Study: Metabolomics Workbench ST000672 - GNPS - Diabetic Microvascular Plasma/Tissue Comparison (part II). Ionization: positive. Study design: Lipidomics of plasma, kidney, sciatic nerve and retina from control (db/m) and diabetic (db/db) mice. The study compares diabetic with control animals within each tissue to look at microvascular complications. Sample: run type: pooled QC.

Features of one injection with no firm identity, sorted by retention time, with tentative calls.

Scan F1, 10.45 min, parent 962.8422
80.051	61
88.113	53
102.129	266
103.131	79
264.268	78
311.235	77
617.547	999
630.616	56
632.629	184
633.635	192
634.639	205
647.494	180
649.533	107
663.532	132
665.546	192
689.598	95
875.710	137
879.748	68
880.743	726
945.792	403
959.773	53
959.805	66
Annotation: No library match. No formula scored well. Small ions: 102.129 C6H16N+, 88.113 C5H14N+.

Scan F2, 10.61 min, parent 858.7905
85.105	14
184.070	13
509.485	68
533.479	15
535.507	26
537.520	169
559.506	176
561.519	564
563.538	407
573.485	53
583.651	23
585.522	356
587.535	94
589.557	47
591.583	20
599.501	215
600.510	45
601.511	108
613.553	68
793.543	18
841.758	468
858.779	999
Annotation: Best ion formula, uncertain: C55H104NO5+. A better scan would help confirm this.

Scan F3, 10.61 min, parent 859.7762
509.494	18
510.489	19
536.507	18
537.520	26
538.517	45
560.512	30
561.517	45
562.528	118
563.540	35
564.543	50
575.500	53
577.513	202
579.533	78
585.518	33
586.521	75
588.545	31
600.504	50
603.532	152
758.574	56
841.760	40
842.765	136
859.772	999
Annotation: The ion is C55H103O6+. A better scan would help confirm this.

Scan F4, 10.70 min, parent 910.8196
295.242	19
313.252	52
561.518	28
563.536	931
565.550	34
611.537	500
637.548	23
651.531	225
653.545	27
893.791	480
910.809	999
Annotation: The ion is C59H108NO5+. Another ion of the same compound would help confirm this.

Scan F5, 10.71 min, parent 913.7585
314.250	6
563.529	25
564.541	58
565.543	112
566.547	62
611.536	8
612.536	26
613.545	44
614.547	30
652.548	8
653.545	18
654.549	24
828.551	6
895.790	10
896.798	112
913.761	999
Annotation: Best ion formula, uncertain: C59H102NaO5+. Another ion of the same compound would help confirm this.

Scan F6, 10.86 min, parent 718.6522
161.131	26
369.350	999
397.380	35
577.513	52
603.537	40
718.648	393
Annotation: Tentatively the lipid CE 22:4 (C49H80O2, [M+NH4]+). (p = 0.70).
Assigned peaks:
m/z 718.648 C49H84NO2+ (precursor)
m/z 369.350 C27H45+

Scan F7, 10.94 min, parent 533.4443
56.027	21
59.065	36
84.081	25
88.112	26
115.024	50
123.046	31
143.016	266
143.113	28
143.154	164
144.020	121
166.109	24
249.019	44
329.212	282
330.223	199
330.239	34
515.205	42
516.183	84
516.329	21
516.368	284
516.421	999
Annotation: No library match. Tentative formulas, best first: C36H57N2O+ (score 0.62, explains 28%). Top candidate: [M+H]+ of C36H56N2O. If C36H57N2O+: main product ions: 516.421 C36H54NO+, 143.154 C8H19N2+. Mass differences fit NH3 to 516.421.

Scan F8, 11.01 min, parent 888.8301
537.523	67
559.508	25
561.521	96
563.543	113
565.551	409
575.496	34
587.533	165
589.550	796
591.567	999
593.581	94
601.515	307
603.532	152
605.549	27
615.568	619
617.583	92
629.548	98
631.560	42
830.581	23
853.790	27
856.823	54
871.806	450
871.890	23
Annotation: Best ion formula, uncertain: C57H110NO5+. A better scan would help confirm this.

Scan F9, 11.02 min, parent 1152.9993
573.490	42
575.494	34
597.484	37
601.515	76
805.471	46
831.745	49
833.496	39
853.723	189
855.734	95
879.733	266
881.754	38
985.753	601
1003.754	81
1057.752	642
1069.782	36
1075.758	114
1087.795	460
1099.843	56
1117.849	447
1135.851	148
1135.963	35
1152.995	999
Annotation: Best ion formula, uncertain: C73H134NO8+. A better scan would help confirm this.

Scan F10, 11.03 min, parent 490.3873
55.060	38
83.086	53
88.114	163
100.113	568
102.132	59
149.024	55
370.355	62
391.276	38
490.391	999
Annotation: Best ion formula, uncertain: C30H52NO4+. A better scan would help confirm this. (p = 0.68).
Assigned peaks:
m/z 490.391 C30H52NO4+ (precursor)
m/z 149.024 C8H5O3+
m/z 100.113 C6H14N+
m/z 83.086 C6H11+

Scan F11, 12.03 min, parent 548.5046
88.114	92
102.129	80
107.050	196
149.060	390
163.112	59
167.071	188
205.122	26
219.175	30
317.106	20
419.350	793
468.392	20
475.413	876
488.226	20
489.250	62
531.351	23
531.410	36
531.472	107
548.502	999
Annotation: Likely Irganox 1076, CCCCCCCCCCCCCCCCCCOC(=O)CCc1cc(C(C)(C)C)c(O)c(C(C)(C)C)c1 or a close isomer (C35H62O3, [M+NH4]+). (p = 0.87).
Ranked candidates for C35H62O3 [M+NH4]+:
Irganox 1076, CCCCCCCCCCCCCCCCCCOC(=O)CCc1cc(C(C)(C)C)c(O)c(C(C)(C)C)c1: 0.38
octadecyl 3-(2,3-ditert-butyl-4-hydroxyphenyl)propanoate, CCCCCCCCCCCCCCCCCCOC(=O)CCc1ccc(O)c(C(C)(C)C)c1C(C)(C)C: 0.03
not listed: 0.59
Assigned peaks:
m/z 548.502 C35H66NO3+ (precursor)
m/z 475.413 C31H55O3+ (C4H11N lost)
m/z 419.350 C27H47O3+ (C8H19N lost)
m/z 167.071 C9H11O3+
m/z 163.112 C11H15O+
m/z 149.060 C9H9O2+
m/z 107.050 C7H7O+

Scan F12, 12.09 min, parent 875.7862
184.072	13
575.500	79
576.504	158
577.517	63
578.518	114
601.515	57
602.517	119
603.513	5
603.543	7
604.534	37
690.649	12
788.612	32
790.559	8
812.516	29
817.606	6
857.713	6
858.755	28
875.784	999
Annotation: Best ion formula, uncertain: C55H104NO6+. The selected precursor is its M+1 isotope peak.

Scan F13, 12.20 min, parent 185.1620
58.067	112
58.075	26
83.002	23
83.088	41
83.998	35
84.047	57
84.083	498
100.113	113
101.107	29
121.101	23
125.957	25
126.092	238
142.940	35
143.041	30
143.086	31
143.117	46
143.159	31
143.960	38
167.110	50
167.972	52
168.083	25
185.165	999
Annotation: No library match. No formula scored well.

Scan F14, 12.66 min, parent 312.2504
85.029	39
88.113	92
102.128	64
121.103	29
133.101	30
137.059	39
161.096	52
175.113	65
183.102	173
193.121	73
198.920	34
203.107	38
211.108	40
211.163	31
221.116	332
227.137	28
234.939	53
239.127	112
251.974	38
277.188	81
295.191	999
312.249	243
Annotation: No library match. No formula scored well. Small ions: 102.128 C6H16N+, 88.113 C5H14N+.

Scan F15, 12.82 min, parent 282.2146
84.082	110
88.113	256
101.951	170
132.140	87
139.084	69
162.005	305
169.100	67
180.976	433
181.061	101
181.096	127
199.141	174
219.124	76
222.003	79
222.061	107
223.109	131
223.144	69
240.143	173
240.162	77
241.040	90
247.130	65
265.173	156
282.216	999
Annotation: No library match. No formula scored well. Small ions: 88.113 C5H14N+.
